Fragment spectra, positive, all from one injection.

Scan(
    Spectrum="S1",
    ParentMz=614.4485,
    peak_list=[(89.0603, 15, "C4H9O2+"), (133.0861, 5), (227.2005, 100, "C14H27O2+"), (228.2038, 15)]
)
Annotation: [M+NH4]+ of C30H60O11; probably CCCCCCCCCCCC(=O)OCCOCCOCCOCCOCCOCCOCCOCCOCCO or a near isomer. Class: Fatty Acyls. Retention time: 1015 s.
Structure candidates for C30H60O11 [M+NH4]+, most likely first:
CCCCCCCCCCCC(=O)OCCOCCOCCOCCOCCOCCOCCOCCOCCO, p=72%
other, p=28%

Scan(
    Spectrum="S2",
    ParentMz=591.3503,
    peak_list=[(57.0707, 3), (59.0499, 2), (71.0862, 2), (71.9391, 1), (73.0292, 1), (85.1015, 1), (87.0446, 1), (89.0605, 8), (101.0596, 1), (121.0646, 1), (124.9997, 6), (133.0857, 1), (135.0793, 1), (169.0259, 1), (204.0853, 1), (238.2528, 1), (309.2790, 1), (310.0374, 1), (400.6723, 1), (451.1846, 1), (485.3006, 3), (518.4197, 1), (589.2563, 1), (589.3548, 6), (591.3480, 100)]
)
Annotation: Low-mass fragments fit 89.0605 C4H9O2+, 87.0446 C4H7O2+, 85.1015 C6H13+, 73.0292 C3H5O2+, 71.0862 C5H11+, 59.0499 C3H7O+, 57.0707 C4H9+. Commonly read as 89.0605 (polyethylene glycol unit), though other structures fit. No confident formula. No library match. Retention time: 1016 s.

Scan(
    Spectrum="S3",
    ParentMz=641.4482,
    peak_list=[(89.0603, 15, "C4H9O2+"), (133.0861, 4), (227.2005, 100, "C14H27O2+"), (228.2038, 17)]
)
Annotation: [M+H]+ of C32H64O12; probably CCCCCCCCCCCC(=O)OCCOCCOCCOCCOCCOCCOCCOCCOCCOCCO or a near isomer. Class: Fatty Acyls. Retention time: 1005 s.
Structure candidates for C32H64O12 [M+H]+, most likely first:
CCCCCCCCCCCC(=O)OCCOCCOCCOCCOCCOCCOCCOCCOCCOCCO, p=78%
other, p=22%

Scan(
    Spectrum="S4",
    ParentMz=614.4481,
    peak_list=[(89.0603, 15, "C4H9O2+"), (133.0861, 5), (227.2004, 100, "C14H27O2+"), (228.2036, 16)]
)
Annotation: [M+NH4]+ of C30H60O11; probably CCCCCCCCCCCC(=O)OCCOCCOCCOCCOCCOCCOCCOCCOCCO or a near isomer. Class: Fatty Acyls. Retention time: 1009 s.
Structure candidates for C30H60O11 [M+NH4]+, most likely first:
CCCCCCCCCCCC(=O)OCCOCCOCCOCCOCCOCCOCCOCCOCCO, p=72%
other, p=28%

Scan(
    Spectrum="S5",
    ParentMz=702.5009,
    peak_list=[(87.0448, 2), (89.0604, 22, "C4H9O2+"), (133.0862, 6), (227.2006, 100, "C14H27O2+"), (228.2040, 17)]
)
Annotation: [M+NH4]+ of C34H68O13; probably CCCCCCCCCCCC(=O)OCCOCCOCCOCCOCCOCCOCCOCCOCCOCCOCCO or a near isomer. Class: Fatty Acyls. Retention time: 1007 s.
Structure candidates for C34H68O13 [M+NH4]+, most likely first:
CCCCCCCCCCCC(=O)OCCOCCOCCOCCOCCOCCOCCOCCOCCOCCOCCO, p=75%
other, p=25%

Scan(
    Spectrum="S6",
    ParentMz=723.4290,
    peak_list=[(55.0550, 5, "C4H7+"), (57.0343, 4, "C3H5O+"), (57.0707, 5, "C4H9+"), (59.0500, 40, "C3H7O+"), (67.0551, 4, "C5H7+"), (71.0860, 4, "C5H11+"), (73.0293, 7, "C3H5O2+"), (81.0705, 4, "C6H9+"), (85.1018, 3, "C6H13+"), (87.0447, 24, "C4H7O2+"), (89.0603, 44, "C4H9O2+"), (92.0453, 5), (94.9253, 3), (100.0762, 4), (101.0599, 5, "C5H9O2+"), (105.0336, 15, "C7H5O+"), (113.0602, 32, "C6H9O2+"), (124.9997, 4, "C4H6KO2+"), (133.0860, 7), (157.1223, 16, "C9H17O2+"), (167.8344, 4), (227.2005, 19, "C14H27O2+"), (254.2465, 4), (484.4721, 4), (528.4983, 4), (663.4352, 4), (704.6022, 6), (723.4186, 100)]
)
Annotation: C34H68KO13+; most likely C34H68O13 as [M+K]+. No structure assigned. This ion alone may not settle the call. Retention time: 1004 s.

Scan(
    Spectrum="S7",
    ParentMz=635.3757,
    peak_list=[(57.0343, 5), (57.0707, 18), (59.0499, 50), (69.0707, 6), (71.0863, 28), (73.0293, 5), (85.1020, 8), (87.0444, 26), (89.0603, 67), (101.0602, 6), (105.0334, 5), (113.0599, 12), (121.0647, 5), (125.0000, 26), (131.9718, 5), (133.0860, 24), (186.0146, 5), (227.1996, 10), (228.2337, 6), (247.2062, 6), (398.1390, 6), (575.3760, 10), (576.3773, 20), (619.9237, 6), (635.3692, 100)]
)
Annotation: Low-mass fragments fit 101.0602 C5H9O2+, 89.0603 C4H9O2+, 87.0444 C4H7O2+, 85.1020 C6H13+, 73.0293 C3H5O2+, 71.0863 C5H11+, 69.0707 C5H9+, 59.0499 C3H7O+, 57.0707 C4H9+, 57.0343 C3H5O+. Commonly read as 89.0603 (polyethylene glycol unit), though other structures fit. No confident formula. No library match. Retention time: 1015 s.

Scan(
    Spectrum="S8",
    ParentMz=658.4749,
    peak_list=[(89.0603, 17, "C4H9O2+"), (133.0861, 6), (227.2006, 100, "C14H27O2+"), (228.2039, 17)]
)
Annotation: Tentatively CCCCCCCCCCCC(=O)OCCOCCOCCOCCOCCOCCOCCOCCOCCOCCO or a related isomer (C32H64O12, [M+NH4]+). Class: Fatty Acyls. Retention time: 1011 s.
Structure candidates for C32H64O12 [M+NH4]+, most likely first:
CCCCCCCCCCCC(=O)OCCOCCOCCOCCOCCOCCOCCOCCOCCOCCO, p=56%
other, p=44%

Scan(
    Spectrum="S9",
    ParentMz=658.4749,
    peak_list=[(89.0603, 17, "C4H9O2+"), (133.0861, 6), (227.2005, 100, "C14H27O2+"), (228.2036, 17)]
)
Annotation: Tentatively CCCCCCCCCCCC(=O)OCCOCCOCCOCCOCCOCCOCCOCCOCCOCCO or a related isomer (C32H64O12, [M+NH4]+). Class: Fatty Acyls. Retention time: 1005 s.
Structure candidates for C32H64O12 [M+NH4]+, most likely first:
CCCCCCCCCCCC(=O)OCCOCCOCCOCCOCCOCCOCCOCCOCCOCCO, p=56%
other, p=44%

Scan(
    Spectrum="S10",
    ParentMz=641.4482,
    peak_list=[(89.0603, 15, "C4H9O2+"), (133.0861, 4), (227.2005, 100, "C14H27O2+"), (228.2038, 17)]
)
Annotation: [M+H]+ of C32H64O12; probably CCCCCCCCCCCC(=O)OCCOCCOCCOCCOCCOCCOCCOCCOCCOCCO or a near isomer. Class: Fatty Acyls. Retention time: 1006 s.
Structure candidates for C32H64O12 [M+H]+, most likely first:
CCCCCCCCCCCC(=O)OCCOCCOCCOCCOCCOCCOCCOCCOCCOCCO, p=78%
other, p=22%

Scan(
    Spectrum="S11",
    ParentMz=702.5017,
    peak_list=[(89.0604, 18, "C4H9O2+"), (133.0861, 6), (227.2006, 100, "C14H27O2+"), (228.2039, 15)]
)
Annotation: [M+NH4]+ of C34H68O13; probably CCCCCCCCCCCC(=O)OCCOCCOCCOCCOCCOCCOCCOCCOCCOCCOCCO or a near isomer. Class: Fatty Acyls. Retention time: 1004 s.
Structure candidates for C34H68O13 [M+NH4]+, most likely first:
CCCCCCCCCCCC(=O)OCCOCCOCCOCCOCCOCCOCCOCCOCCOCCOCCO, p=75%
other, p=25%

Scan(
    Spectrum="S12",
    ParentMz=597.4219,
    peak_list=[(89.0603, 13, "C4H9O2+"), (133.0861, 3), (227.2006, 100, "C14H27O2+"), (228.2038, 21), (229.2064, 2)]
)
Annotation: [M+H]+ of C30H60O11; probably CCCCCCCCCCCC(=O)OCCOCCOCCOCCOCCOCCOCCOCCOCCO or a near isomer. Class: Fatty Acyls. Retention time: 1013 s.
Structure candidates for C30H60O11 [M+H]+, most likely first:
CCCCCCCCCCCC(=O)OCCOCCOCCOCCOCCOCCOCCOCCOCCO, p=70%
other, p=30%

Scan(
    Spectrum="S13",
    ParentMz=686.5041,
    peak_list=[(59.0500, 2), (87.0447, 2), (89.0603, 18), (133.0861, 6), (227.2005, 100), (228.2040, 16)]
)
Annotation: Low-mass fragments fit 89.0603 C4H9O2+. Commonly read as 89.0603 (polyethylene glycol unit), though other structures fit. Formula candidates: C34H72NO12+ 0.08. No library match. Retention time: 1007 s.

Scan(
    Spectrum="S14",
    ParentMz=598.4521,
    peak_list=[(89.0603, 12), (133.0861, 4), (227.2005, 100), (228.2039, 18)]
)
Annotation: Low-mass fragments fit 89.0603 C4H9O2+. Formula candidates: C30H64NO10+ 0.28. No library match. Retention time: 1016 s.

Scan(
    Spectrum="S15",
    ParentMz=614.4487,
    peak_list=[(89.0603, 15, "C4H9O2+"), (133.0861, 5), (227.2005, 100, "C14H27O2+"), (228.2037, 21), (229.2061, 2)]
)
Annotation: Tentatively CCCCCCCCCCCC(=O)OCCOCCOCCOCCOCCOCCOCCOCCOCCO or a related isomer (C30H60O11, [M+NH4]+). Class: Fatty Acyls. Retention time: 1011 s.
Structure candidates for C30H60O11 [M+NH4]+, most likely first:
CCCCCCCCCCCC(=O)OCCOCCOCCOCCOCCOCCOCCOCCOCCO, p=49%
other, p=51%

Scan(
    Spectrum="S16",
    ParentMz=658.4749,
    peak_list=[(89.0603, 18, "C4H9O2+"), (133.0861, 6), (227.2005, 100, "C14H27O2+"), (228.2038, 16)]
)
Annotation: Tentatively CCCCCCCCCCCC(=O)OCCOCCOCCOCCOCCOCCOCCOCCOCCOCCO or a related isomer (C32H64O12, [M+NH4]+). Class: Fatty Acyls. Retention time: 1009 s.
Structure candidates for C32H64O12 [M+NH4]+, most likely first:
CCCCCCCCCCCC(=O)OCCOCCOCCOCCOCCOCCOCCOCCOCCOCCO, p=55%
other, p=45%

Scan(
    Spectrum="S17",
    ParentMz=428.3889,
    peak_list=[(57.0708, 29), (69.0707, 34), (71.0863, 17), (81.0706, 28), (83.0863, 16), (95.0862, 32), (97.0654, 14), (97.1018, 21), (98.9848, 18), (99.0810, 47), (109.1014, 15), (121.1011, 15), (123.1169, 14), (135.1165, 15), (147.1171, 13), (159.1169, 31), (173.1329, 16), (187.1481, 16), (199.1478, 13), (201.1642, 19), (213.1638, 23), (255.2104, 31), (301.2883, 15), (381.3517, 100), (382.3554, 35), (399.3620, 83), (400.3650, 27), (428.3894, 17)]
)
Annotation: Formula candidates: C29H50NO+ 0.82. The first would be C29H49NO as [M+H]+. Under C29H50NO+: peaks explained: 399.3620 C28H47O+, 381.3517 C28H45+, 255.2104 C19H27+, 213.1638 C16H21+, 201.1642 C15H21+, 199.1478 C15H19+, 187.1481 C14H19+, 173.1329 C13H17+, 159.1169 C12H15+, 147.1171 C11H15+, 135.1165 C10H15+, 123.1169 C9H15+, 121.1011 C9H13+, 109.1014 C8H13+, 99.0810 C6H11O+, 97.1018 C7H13+, 97.0654 C6H9O+, 95.0862 C7H11+, 83.0863 C6H11+, 81.0706 C6H9+, 71.0863 C5H11+, 69.0707 C5H9+, 57.0708 C4H9+. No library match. Retention time: 1006 s.

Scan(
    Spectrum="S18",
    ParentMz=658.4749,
    peak_list=[(89.0603, 18, "C4H9O2+"), (133.0861, 6), (227.2005, 100, "C14H27O2+"), (228.2036, 21), (229.2060, 2)]
)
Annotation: Tentatively CCCCCCCCCCCC(=O)OCCOCCOCCOCCOCCOCCOCCOCCOCCOCCO or a related isomer (C32H64O12, [M+NH4]+). Class: Fatty Acyls. Retention time: 1006 s.
Structure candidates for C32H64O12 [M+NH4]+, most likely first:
CCCCCCCCCCCC(=O)OCCOCCOCCOCCOCCOCCOCCOCCOCCOCCO, p=56%
other, p=44%

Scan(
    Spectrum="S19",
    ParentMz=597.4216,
    peak_list=[(89.0603, 13, "C4H9O2+"), (133.0861, 3), (227.2005, 100, "C14H27O2+"), (228.2038, 16)]
)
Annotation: [M+H]+ of C30H60O11; probably CCCCCCCCCCCC(=O)OCCOCCOCCOCCOCCOCCOCCOCCOCCO or a near isomer. Class: Fatty Acyls. Retention time: 1010 s.
Structure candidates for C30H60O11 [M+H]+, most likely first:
CCCCCCCCCCCC(=O)OCCOCCOCCOCCOCCOCCOCCOCCOCCO, p=70%
other, p=30%

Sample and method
Organism or sample type: Theonella swinhoei
Acquired on: Q Exactive
Strain: yellow chemotype
Project: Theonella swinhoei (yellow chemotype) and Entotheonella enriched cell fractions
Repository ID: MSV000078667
